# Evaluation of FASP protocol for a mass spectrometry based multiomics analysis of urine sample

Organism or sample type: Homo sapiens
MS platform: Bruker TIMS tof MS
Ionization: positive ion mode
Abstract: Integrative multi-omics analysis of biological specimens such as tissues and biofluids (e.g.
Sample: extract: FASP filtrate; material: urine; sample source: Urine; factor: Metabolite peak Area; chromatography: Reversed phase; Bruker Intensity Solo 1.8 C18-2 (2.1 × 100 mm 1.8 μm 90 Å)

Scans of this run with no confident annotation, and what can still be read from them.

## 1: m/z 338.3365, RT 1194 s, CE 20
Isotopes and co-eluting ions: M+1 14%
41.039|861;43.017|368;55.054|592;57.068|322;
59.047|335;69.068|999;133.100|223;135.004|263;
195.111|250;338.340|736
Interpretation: Best ion formula, uncertain: C22H44NO+. This scan alone may not settle the call.
Peak formulas, by exact mass: 41.039 C3H5+; 43.017 C2H3O+; 55.054 C4H7+; 57.068 C4H9+; 59.047 C3H7O+; 69.068 C5H9+; 133.100 C10H13+; 338.340 precursor

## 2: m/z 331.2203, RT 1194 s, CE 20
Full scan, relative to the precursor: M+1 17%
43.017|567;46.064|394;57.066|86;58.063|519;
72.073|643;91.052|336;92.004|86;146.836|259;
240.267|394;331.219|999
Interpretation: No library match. No confident formula. By mass alone: 58.063 C3H8N+, 46.064 C2H8N+, 43.017 C2H3O+.

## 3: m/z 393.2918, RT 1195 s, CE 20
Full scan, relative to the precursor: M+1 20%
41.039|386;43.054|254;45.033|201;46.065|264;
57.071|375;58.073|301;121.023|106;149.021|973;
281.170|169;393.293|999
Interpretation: [M+Na]+ of C22H42O4; a weak lead is Di(2-ethylhexyl) adipate, CCCCC(CC)COC(=O)CCCCC(=O)OCC(CC)CCCC or something close to it. Likely class: Fatty Acyls. This scan alone may not settle the call.
Chance of each structure for C22H42O4 [M+Na]+: Di(2-ethylhexyl) adipate, CCCCC(CC)COC(=O)CCCCC(=O)OCC(CC)CCCC: 0.36; Dioctyl adipate, CCCCCCCCOC(=O)CCCCC(=O)OCCCCCCCC: 0.06; bis(6-methylheptyl) hexanedioate, CC(C)CCCCCOC(=O)CCCCC(=O)OCCCCCC(C)C: 0.04; none of these: 0.54
Peak formulas, by exact mass: 41.039 C3H5+; 43.054 C3H7+; 45.033 C2H5O+; 57.071 C4H9+; 281.170 C14H26NaO4+; 393.293 precursor

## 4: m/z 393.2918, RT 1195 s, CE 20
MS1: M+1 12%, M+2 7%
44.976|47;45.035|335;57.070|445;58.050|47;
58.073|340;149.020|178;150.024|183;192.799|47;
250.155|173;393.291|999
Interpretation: [M+Na]+ of C22H42O4; a weak lead is Di(2-ethylhexyl) adipate, CCCCC(CC)COC(=O)CCCCC(=O)OCC(CC)CCCC or something close to it. Likely class: Fatty Acyls. This scan alone may not settle the call.
Chance of each structure for C22H42O4 [M+Na]+: Di(2-ethylhexyl) adipate, CCCCC(CC)COC(=O)CCCCC(=O)OCC(CC)CCCC: 0.36; Dioctyl adipate, CCCCCCCCOC(=O)CCCCC(=O)OCCCCCCCC: 0.06; bis(6-methylheptyl) hexanedioate, CC(C)CCCCCOC(=O)CCCCC(=O)OCCCCCC(C)C: 0.04; none of these: 0.54
Peak formulas, by exact mass: 45.035 C2H5O+; 57.070 C4H9+; 393.291 precursor

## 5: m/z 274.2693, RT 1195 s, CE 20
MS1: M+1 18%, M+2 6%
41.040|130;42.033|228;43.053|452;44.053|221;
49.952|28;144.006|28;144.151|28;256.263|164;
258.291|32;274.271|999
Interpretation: The ion is C16H36NO2+. This scan alone may not settle the call.
Peak formulas, by exact mass: 41.040 C3H5+; 43.053 C3H7+; 256.263 C16H34NO+ (H2O lost); 274.271 precursor

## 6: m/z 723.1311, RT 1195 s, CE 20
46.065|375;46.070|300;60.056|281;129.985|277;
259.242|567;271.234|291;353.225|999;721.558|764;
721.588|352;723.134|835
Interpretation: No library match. No confident formula. By mass alone: 46.065 C2H8N+. The spectrum may be mixed.

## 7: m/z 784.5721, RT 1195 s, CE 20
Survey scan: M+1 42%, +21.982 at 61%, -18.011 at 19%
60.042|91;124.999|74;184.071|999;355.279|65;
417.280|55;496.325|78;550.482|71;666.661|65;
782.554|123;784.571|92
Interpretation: C44H83NO8P+; most likely C44H82NO8P as [M+H]+. No structure assigned. Likely class: Glycerophospholipids. This scan alone may not settle the call.
Peak formulas, by exact mass: 124.999 C2H6O4P+; 184.071 C5H15NO4P+; 355.279 C21H39O4+; 550.482 C34H64NO4+

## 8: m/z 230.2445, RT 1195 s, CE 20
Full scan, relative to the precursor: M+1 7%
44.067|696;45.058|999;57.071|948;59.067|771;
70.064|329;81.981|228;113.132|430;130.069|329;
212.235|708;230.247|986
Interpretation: Best ion formula, uncertain: C14H32NO+. This scan alone may not settle the call.
Chance of each structure for C14H31NO [M+H]+: 2-(dihexylamino)ethanol, CCCCCCN(CCO)CCCCCC: 0.13; none of these: 0.87
Peak formulas, by exact mass: 57.071 C4H9+; 70.064 C4H8N+; 113.132 C8H17+; 212.235 C14H30N+ (H2O lost); 230.247 precursor

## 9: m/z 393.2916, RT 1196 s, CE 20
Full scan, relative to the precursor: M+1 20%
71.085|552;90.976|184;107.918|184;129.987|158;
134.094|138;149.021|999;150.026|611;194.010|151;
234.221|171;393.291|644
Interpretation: Best ion formula, uncertain: C22H42NaO4+. This scan alone may not settle the call.

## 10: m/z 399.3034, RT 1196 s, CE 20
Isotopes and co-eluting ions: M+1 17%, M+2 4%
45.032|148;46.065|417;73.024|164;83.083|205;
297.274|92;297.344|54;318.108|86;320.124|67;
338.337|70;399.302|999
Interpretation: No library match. No confident formula. By mass alone: 83.083 C6H11+, 46.065 C2H8N+, 45.032 C2H5O+.

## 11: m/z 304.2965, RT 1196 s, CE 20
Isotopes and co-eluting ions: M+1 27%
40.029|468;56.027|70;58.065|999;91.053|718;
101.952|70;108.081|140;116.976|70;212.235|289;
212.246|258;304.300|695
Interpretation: Likely Benzododecinium, CCCCCCCCCCCC[N+](C)(C)Cc1ccccc1 or a close isomer (C21H38N, [M]+). Likely class: Benzene and substituted derivatives.
Chance of each structure for C21H38N [M]+: Benzododecinium, CCCCCCCCCCCC[N+](C)(C)Cc1ccccc1: 0.90; none of these: 0.10
Peak formulas, by exact mass: 58.065 C3H8N+; 91.053 C7H7+; 108.081 C7H10N+; 212.235 C14H30N+ (C7H8 lost); 304.300 precursor

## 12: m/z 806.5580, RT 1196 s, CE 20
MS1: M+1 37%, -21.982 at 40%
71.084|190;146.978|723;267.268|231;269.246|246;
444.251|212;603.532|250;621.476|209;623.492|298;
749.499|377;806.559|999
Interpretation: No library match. No confident formula. By mass alone: 71.084 C5H11+.

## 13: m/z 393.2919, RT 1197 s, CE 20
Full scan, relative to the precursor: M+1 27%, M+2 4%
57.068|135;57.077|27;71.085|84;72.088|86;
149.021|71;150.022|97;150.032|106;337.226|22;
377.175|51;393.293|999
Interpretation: Best ion formula, uncertain: C22H42NaO4+. This scan alone may not settle the call.

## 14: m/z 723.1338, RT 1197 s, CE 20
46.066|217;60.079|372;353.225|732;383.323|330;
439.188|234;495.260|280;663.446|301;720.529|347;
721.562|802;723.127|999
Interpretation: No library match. No confident formula. By mass alone: 60.079 C3H10N+, 46.066 C2H8N+. The spectrum may be mixed.

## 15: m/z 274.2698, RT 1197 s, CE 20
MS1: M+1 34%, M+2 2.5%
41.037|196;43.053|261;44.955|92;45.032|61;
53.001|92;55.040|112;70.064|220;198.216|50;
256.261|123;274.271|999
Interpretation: The ion is C16H36NO2+. This scan alone may not settle the call.
Peak formulas, by exact mass: 41.037 C3H5+; 43.053 C3H7+; 45.032 C2H5O+; 70.064 C4H8N+; 256.261 C16H34NO+ (H2O lost); 274.271 precursor
